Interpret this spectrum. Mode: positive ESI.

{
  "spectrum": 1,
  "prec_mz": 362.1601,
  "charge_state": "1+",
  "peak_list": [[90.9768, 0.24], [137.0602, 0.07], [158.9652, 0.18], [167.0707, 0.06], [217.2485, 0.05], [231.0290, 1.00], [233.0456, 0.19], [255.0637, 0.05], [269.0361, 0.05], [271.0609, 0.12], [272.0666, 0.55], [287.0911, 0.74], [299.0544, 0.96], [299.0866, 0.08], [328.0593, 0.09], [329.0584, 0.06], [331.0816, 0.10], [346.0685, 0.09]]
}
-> By mass alone: 167.0707 C9H11O3+, 137.0602 C8H9O2+. It comes off at 423 s.

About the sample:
Mass spectrometer: Q-Exactive plus
Study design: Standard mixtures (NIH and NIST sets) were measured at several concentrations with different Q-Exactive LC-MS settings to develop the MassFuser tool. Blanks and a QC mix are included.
Sample: material: NIH standard mixture; run type: standard; dose: concentration level 1; method: MS1 resolution 35K, TOP4
Title: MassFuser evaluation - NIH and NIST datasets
